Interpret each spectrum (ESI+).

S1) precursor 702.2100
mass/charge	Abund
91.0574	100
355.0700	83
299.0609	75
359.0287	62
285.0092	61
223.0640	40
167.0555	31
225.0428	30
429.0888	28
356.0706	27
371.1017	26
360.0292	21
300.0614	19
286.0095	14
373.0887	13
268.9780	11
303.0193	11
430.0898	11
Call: Likely siloxane background ion. (p = 0.95). Elutes at 514 s.

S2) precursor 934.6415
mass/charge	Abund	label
415.1750	100	C23H27O7+
471.2374	70	C27H35O7+
527.3000	69	C31H43O7+
163.1117	42	C11H15O+
219.1743	41	C15H23O+
416.1783	25
528.3033	24
563.2271	23
472.2407	22
83.0492	20	C5H7O+
107.0491	19	C7H7O+ hydroxybenzyl
619.2899	17
581.2380	17	C32H37O10+
149.0597	16	C9H9O2+
675.3522	16
731.4155	14
637.3005	13	C36H45O10+
564.2307	9
Call: Likely CC(C)(C)c1cc(CCC(=O)OCC(CO)(COC(=O)CCc2cc(C(C)(C)C)c(O)c(C(C)(C)C)c2)COC(=O)CCc2cc(C(C)(C)C)c(O)c(C(C)(C)C)c2)cc(C(C)(C)C)c1O (C56H84O10, [M+NH4]+). (p = 0.75). Elutes at 515 s.
Ranked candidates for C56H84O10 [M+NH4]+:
- CC(C)(C)c1cc(CCC(=O)OCC(CO)(COC(=O)CCc2cc(C(C)(C)C)c(O)c(C(C)(C)C)c2)COC(=O)CCc2cc(C(C)(C)C)c(O)c(C(C)(C)C)c2)cc(C(C)(C)C)c1O (75%)
- something else (25%)

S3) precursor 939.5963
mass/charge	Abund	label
939.5960	100	precursor
219.1745	23	C15H23O+
661.4066	5
220.1777	4
662.4116	2
631.3976	2
301.1763	2	C17H26NaO3+
83.0491	1	C5H7O+
632.4031	1
163.1117	1
203.1437	1
Call: [M+Na]+ of C56H84O10; best candidate, uncertain: CC(C)(C)c1cc(CCC(=O)OCC(CO)(COC(=O)CCc2cc(C(C)(C)C)c(O)c(C(C)(C)C)c2)COC(=O)CCc2cc(C(C)(C)C)c(O)c(C(C)(C)C)c2)cc(C(C)(C)C)c1O. (p = 0.67). Elutes at 515 s.
Ranked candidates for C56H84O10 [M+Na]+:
- CC(C)(C)c1cc(CCC(=O)OCC(CO)(COC(=O)CCc2cc(C(C)(C)C)c(O)c(C(C)(C)C)c2)COC(=O)CCc2cc(C(C)(C)C)c(O)c(C(C)(C)C)c2)cc(C(C)(C)C)c1O (67%)
- something else (33%)

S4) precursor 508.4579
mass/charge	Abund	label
89.0598	100
133.0859	55
239.1488	22	C10H23O6+
491.4305	22	C28H59O6+
85.1013	18	C6H13+
177.1121	12
97.1012	9	C7H13+
492.4338	8
447.3448	5
83.0857	5	C6H11+
90.0629	5
111.1169	4	C8H15+
151.0966	4	C6H15O4+
107.0704	4
95.0856	4
195.1228	4
134.0894	3
Call: Tentatively 2-[2-[2-[2-(2-octadecoxyethoxy)ethoxy]ethoxy]ethoxy]ethanol, CCCCCCCCCCCCCCCCCCOCCOCCOCCOCCOCCO or a related isomer (C28H58O6, [M+NH4]+). Class: Organooxygen compounds. (p = 0.59). Elutes at 515 s.
Ranked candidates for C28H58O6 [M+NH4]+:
- 2-[2-[2-[2-(2-octadecoxyethoxy)ethoxy]ethoxy]ethoxy]ethanol, CCCCCCCCCCCCCCCCCCOCCOCCOCCOCCOCCO (59%)
- something else (41%)

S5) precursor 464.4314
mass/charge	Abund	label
89.0597	100
133.0859	42
195.1226	39	C8H19O5+
447.4039	28	C26H55O5+
85.1013	16	C6H13+
448.4070	12
177.1122	10
107.0702	8	C4H11O3+
151.0965	6	C6H15O4+
97.1011	5	C7H13+
90.0630	4
447.3469	4
196.1262	3
83.0856	3
Call: Tentatively 2-[2-[2-(2-octadecoxyethoxy)ethoxy]ethoxy]ethanol, CCCCCCCCCCCCCCCCCCOCCOCCOCCOCCO or a related isomer (C26H54O5, [M+NH4]+). Class: Organooxygen compounds. (p = 0.69). Elutes at 517 s.
Ranked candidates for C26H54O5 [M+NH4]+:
- 2-[2-[2-(2-octadecoxyethoxy)ethoxy]ethoxy]ethanol, CCCCCCCCCCCCCCCCCCOCCOCCOCCOCCO (69%)
- something else (31%)

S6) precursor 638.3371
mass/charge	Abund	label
509.1853	100	C25H35O7P2+
223.0520	96	C11H12O3P+
621.3106	78	C33H51O7P2+
279.1140	51	C15H20O3P+
453.1225	43	C21H27O7P2+
565.2473	38	C29H43O7P2+
622.3130	37
271.2055	31	C19H27O+
510.1889	30
335.1768	28	C19H28O3P+
241.0625	18	C11H14O4P+
566.2519	17
215.1435	16	C15H19O+
397.0606	15	C17H19O7P2+
121.1012	13
454.1261	11
159.0806	11	C11H11O+
95.0855	11	C7H11+
Call: [M+NH4]+ of C33H50O7P2; best candidate, uncertain: CC(C)(C)c1ccc(OP2OCC3(CO2)COP(=O)(Oc2ccc(C(C)(C)C)cc2C(C)(C)C)OC3)c(C(C)(C)C)c1. (p = 0.53). Elutes at 518 s.
Ranked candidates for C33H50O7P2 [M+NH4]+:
- CC(C)(C)c1ccc(OP2OCC3(CO2)COP(=O)(Oc2ccc(C(C)(C)C)cc2C(C)(C)C)OC3)c(C(C)(C)C)c1 (53%)
- something else (47%)

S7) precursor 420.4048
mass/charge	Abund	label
89.0597	100
151.0965	71	C6H15O4+
149.0233	49
85.1012	41	C6H13+
133.0859	29
403.3781	13	C24H51O4+
150.0266	10
107.0703	9	C4H11O3+
152.1000	6
86.1047	6
381.3344	5
90.0631	5
404.3824	5
97.1011	4
83.0857	3
124.0871	3
111.1169	3
Call: Tentatively 2-[2-(2-octadecoxyethoxy)ethoxy]ethanol, CCCCCCCCCCCCCCCCCCOCCOCCOCCO or a related isomer (C24H50O4, [M+NH4]+). Class: Organooxygen compounds. (p = 0.63). Elutes at 518 s.
Ranked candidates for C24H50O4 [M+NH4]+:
- 2-[2-(2-octadecoxyethoxy)ethoxy]ethanol, CCCCCCCCCCCCCCCCCCOCCOCCOCCO (63%)
- CC(C)CCCCCCCCCCCCCCCOCCOCCOCCO (in silico) (3%)
- something else (34%)

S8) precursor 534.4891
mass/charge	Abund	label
280.2630	100	C18H34NO+
298.2735	31	C18H36NO2+
81.0700	25	C6H9+
262.2524	24	C18H32N+
121.1012	24
95.0855	24	C7H11+
296.2578	22	C18H34NO2+
281.2664	22
135.1169	16
263.2406	15
83.0856	15	C6H11+
109.1013	14	C8H13+
97.1012	13	C7H13+
93.0699	13	C7H9+
516.4791	12	C34H62NO2+
107.0855	11	C8H11+
123.1167	9
447.3469	8
Call: Composition C34H64NO3+; not identified further. (p = 0.97). Elutes at 519 s.

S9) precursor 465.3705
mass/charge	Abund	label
465.3701	100	precursor
89.0597	7
133.0860	3
123.0417	2	C5H8NaO2+
81.0701	2	C6H9+
95.0855	2	C7H11+
195.1253	2
325.2509	2
85.1021	1	C6H13+
135.1184	1
191.1044	1	C10H16NaO2+
93.0698	1	C7H9+
448.4077	1
447.4140	1
109.1023	1
447.3546	1
163.0774	1
83.0864	1	C6H11+
Call: Likely formula C30H50O2 ([M+Na]+, ion C30H50NaO2+). This ion alone may not settle the call. (p = 0.87). Elutes at 519 s.

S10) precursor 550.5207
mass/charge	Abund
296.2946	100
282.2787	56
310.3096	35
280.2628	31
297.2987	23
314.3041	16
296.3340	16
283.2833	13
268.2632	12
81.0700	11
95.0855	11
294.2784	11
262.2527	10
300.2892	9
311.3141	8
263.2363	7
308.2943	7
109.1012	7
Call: Ranked ion formulas (unconfirmed): C35H68NO3+, score 0.52. The first would be C35H67NO3 as [M+H]+. Assuming C35H68NO3+: main product ions: 314.3041 C19H40NO2+, 310.3096 C20H40NO+, 308.2943 C20H38NO+, 300.2892 C18H38NO2+, 296.2946 C19H38NO+, 294.2784 C19H36NO+, 282.2787 C18H36NO+, 280.2628 C18H34NO+, 268.2632 C17H34NO+, 263.2363 C18H31O+, 262.2527 C18H32N+, 109.1012 C8H13+, 95.0855 C7H11+, 81.0700 C6H9+. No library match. Elutes at 519 s.

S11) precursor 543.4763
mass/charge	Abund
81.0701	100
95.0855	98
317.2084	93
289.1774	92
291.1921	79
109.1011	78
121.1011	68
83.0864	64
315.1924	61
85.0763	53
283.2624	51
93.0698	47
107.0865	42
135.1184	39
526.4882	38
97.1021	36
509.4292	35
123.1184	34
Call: By mass alone: 109.1011 C8H13+, 97.1021 C7H13+, 95.0855 C7H11+, 93.0698 C7H9+, 85.0763 C4H9N2+, 83.0864 C6H11+, 81.0701 C6H9+. No confident formula. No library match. Elutes at 519 s.

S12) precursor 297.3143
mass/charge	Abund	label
97.1012	100	C7H13+
83.0856	84	C6H11+
111.1168	50	C8H15+
85.1012	28	C6H13+
95.0855	14	C7H11+
81.0700	13	C6H9+
125.1324	13	C9H17+
98.1045	9
135.1167	9
109.1012	8	C8H13+
121.1011	7
257.2466	7
149.1326	7
84.0889	6
247.2418	6
112.1201	5
107.0855	5
123.1167	5
Call: Best ion formula, uncertain: C20H41O+. (p = 0.78). Elutes at 520 s.

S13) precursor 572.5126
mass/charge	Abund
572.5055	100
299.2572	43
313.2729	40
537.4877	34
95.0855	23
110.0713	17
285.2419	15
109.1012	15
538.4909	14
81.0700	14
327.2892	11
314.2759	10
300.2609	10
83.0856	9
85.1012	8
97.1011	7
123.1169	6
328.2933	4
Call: By mass alone: 109.1012 C8H13+, 97.1011 C7H13+, 95.0855 C7H11+, 85.1012 C6H13+, 83.0856 C6H11+, 81.0700 C6H9+. No confident formula. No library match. Elutes at 521 s.

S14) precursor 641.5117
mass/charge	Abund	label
641.5114	100	precursor
119.0855	13	C9H11+
295.2627	12	C19H35O2+
95.0855	6	C7H11+
313.2734	5	C19H37O3+
81.0700	5	C6H9+
83.0865	4	C6H11+
121.1025	3
109.1023	3
135.1186	3
85.1020	2	C6H13+
97.1019	2	C7H13+
607.5344	2
93.0706	2	C7H9+
107.0862	2	C8H11+
311.2587	2	C19H35O3+
387.2960	1
149.0377	1
Call: Best ion formula, uncertain: C39H70NaO5+. Elutes at 522 s.

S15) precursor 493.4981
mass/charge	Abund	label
250.2527	100
219.2109	28	C16H27+
237.2210	23	C16H29O+
95.0856	21	C7H11+
135.1167	20
83.0856	18	C6H11+
81.0700	18	C6H9+
149.1325	18
121.1011	17
97.1012	16	C7H13+
236.2371	15
109.1012	15	C8H13+
85.1012	14	C6H13+
251.2571	12
268.2676	11
163.1481	10	C12H19+
107.0855	10	C8H11+
139.1117	9	C9H15O+
Call: Best ion formula, uncertain: C33H65O2+. (p = 0.52). Elutes at 523 s.
Ranked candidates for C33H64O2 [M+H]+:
- heptadecyl (Z)-hexadec-9-enoate, CCCCCCC=CCCCCCCCC(=O)OCCCCCCCCCCCCCCCCC (17%)
- something else (83%)

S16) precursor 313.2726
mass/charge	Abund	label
313.2731	100	precursor
271.2632	62	C17H35O2+
95.0856	45	C7H11+
85.1013	39	C6H13+
81.0700	34	C6H9+
83.0857	31	C6H11+
272.2664	26
109.1013	26	C8H13+
97.1012	21	C7H13+
103.0753	13	C5H11O2+
123.1168	11
121.1013	9
111.1167	8	C8H15+
257.2507	7
135.1180	6
89.0606	6
117.0922	5
107.0865	5	C8H11+
Call: A weak lead: MG 16:0, C19H38O4, [M+H-H2O]+. (p = 0.51). Elutes at 525 s.

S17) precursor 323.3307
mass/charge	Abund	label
97.1012	100	C7H13+
95.0855	91	C7H11+
83.0856	83	C6H11+
81.0700	76	C6H9+
109.1012	67	C8H13+
111.1168	50	C8H15+
123.1168	35
247.2419	30
85.1013	29	C6H13+
265.2523	28	C18H33O+
135.1168	21
137.1325	19	C10H17+
149.1325	19
121.1012	17
125.1324	15	C9H17+
163.1483	12	C12H19+
107.0855	12	C8H11+
97.0649	11	C6H9O+
Call: Best ion formula, uncertain: C22H43O+. (p = 0.85). Elutes at 525 s.

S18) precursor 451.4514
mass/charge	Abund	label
135.1168	100
219.2107	100	C16H27+
95.0855	85	C7H11+
81.0700	79	C6H9+
237.2215	78	C16H29O+
121.1012	76
226.2169	73
97.1011	72	C7H13+
83.0857	70	C6H11+
109.1012	63	C8H13+
107.0855	61	C8H11+
198.1853	57
149.1344	57
85.1012	54	C6H13+
191.1795	51	C14H23+
163.1482	48	C12H19+
125.0961	43	C8H13O+
209.1896	40	C14H25O+
Call: Best ion formula, uncertain: C30H59O2+. (p = 0.62). Elutes at 525 s.

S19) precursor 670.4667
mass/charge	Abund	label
119.0855	100	C9H11+
385.2950	18	C22H41O5+
239.2370	17	C16H31O+
95.0856	12	C7H11+
135.0804	12	C9H11O+
219.1745	11	C15H23O+
111.0441	10	C6H7O2+
120.0888	10
129.0546	9	C6H9O3+
81.0700	7	C6H9+
109.1012	7	C8H13+
110.0713	6
519.3670	6	C31H51O6+
85.1012	6	C6H13+
83.0857	5	C6H11+
97.1012	5	C7H13+
386.2985	5
107.0856	4	C8H11+
Call: Likely formula C40H60O7 ([M+NH4]+, ion C40H64NO7+). (p = 0.77). Elutes at 526 s.

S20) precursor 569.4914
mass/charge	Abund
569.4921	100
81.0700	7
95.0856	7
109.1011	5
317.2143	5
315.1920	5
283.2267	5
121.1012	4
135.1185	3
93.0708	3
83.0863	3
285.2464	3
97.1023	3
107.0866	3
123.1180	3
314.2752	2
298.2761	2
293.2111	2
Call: By mass alone: 109.1011 C8H13+, 95.0856 C7H11+, 93.0708 C7H9+, 83.0863 C6H11+, 81.0700 C6H9+. No confident formula. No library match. Elutes at 527 s.

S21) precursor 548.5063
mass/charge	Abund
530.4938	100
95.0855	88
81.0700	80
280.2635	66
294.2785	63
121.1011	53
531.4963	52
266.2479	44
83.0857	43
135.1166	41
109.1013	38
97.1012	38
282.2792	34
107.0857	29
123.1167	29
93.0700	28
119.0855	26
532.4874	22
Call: Ranked ion formulas (unconfirmed): C35H66NO3+, score 0.80. The first would be C35H65NO3 as [M+H]+. Assuming C35H66NO3+: fragment formulas: 530.4938 C35H64NO2+, 294.2785 C19H36NO+, 282.2792 C18H36NO+, 280.2635 C18H34NO+, 266.2479 C17H32NO+, 119.0855 C9H11+, 109.1013 C8H13+, 107.0857 C8H11+, 97.1012 C7H13+, 95.0855 C7H11+, 93.0700 C7H9+, 83.0857 C6H11+, 81.0700 C6H9+. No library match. Elutes at 528 s.

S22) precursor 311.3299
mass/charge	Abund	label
97.1012	100	C7H13+
83.0857	94	C6H11+
271.2628	72
85.1013	46	C6H13+
111.1168	46	C8H15+
161.0961	38
135.0440	31
95.0855	27	C7H11+
81.0700	24	C6H9+
109.1012	16	C8H13+
125.1325	13	C9H17+
272.2663	11
135.1167	11
103.0753	10
123.1168	9
121.1011	8
98.1045	8
93.0699	7
Call: Best ion formula, uncertain: C21H43O+. A better scan would help confirm this. (p = 0.69). Elutes at 529 s.

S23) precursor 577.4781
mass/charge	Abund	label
577.4821	100	precursor
81.0701	11	C6H9+
95.0856	10	C7H11+
293.2083	9	C16H30NaO3+
109.1014	7	C8H13+
121.1022	6
296.2980	5
93.0705	5	C7H9+
123.1178	5
135.1179	5
83.0862	5	C6H11+
147.1179	5
107.0864	5	C8H11+
339.2848	4
131.0865	4	C10H11+
97.1019	4	C7H13+
195.1250	4
285.2454	4
Call: Best ion formula, uncertain: C34H66NaO5+. (p = 0.78). Elutes at 532 s.

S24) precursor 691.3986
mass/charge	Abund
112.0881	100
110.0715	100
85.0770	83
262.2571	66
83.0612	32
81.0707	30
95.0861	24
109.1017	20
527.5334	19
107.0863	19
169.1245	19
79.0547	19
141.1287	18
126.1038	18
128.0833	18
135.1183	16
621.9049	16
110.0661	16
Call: By mass alone: 109.1017 C8H13+, 107.0863 C8H11+, 95.0861 C7H11+, 83.0612 C4H7N2+, 81.0707 C6H9+, 79.0547 C6H7+. No confident formula. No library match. Elutes at 532 s.

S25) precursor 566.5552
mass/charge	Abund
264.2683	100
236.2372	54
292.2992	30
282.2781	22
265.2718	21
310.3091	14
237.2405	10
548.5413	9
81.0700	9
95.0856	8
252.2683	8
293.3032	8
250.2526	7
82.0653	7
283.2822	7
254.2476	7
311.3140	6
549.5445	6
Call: By mass alone: 95.0856 C7H11+, 82.0653 C5H8N+, 81.0700 C6H9+. No confident formula. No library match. Elutes at 532 s.

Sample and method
Organisms in the study include: Homo sapiens, Propionibacterium acnes
Acquired on: Q Exactive
Preparation in this study: Hair follicle extracts analysed by LC-MS/MS on a Q Exactive (untargeted); targeted detection on a triple quadrupole.
Study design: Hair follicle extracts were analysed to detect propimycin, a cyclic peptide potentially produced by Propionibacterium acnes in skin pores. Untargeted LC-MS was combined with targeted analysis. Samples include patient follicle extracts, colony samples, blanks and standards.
Material: hair follicle extract
Dataset: hair follicles propimycin detection
Tags: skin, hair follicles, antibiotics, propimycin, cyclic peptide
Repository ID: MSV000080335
